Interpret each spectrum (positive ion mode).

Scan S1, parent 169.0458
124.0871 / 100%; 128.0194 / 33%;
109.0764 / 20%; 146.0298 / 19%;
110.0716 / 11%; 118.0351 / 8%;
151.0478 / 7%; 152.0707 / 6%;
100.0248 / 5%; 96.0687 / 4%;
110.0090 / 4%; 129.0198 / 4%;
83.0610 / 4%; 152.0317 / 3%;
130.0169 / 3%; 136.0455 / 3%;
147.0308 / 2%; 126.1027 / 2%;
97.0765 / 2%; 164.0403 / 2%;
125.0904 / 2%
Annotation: Probably not a sample metabolite as such: magnesium adduct ion, MgC5H9N2O3+. A better scan would help confirm this. Estimated probability 0.91. Retention 0.2 min.

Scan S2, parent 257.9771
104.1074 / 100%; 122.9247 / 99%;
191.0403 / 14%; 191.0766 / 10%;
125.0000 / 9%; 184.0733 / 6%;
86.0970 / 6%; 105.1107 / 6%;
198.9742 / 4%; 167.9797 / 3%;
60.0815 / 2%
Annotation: Reads as inorganic or metal-containing ion. A better scan would help confirm this. Estimated probability 0.78. Retention 0.2 min.

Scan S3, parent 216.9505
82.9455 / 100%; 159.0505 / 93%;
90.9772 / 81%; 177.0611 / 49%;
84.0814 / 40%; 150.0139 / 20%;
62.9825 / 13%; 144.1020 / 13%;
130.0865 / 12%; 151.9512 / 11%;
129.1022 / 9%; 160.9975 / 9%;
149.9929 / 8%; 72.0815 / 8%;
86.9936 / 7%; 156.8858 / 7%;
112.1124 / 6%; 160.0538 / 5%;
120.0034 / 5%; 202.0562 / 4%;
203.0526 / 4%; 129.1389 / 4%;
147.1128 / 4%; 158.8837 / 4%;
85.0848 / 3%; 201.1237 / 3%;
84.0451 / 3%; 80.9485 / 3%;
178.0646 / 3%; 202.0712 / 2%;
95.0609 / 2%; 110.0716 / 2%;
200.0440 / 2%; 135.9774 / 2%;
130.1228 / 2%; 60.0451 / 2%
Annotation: Not annotated. Retention 0.2 min.

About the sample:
Sample origin: Homo sapiens
Acquired on: Q Exactive
Study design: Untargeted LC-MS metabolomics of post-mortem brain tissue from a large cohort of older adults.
Material: brain tissue
Title: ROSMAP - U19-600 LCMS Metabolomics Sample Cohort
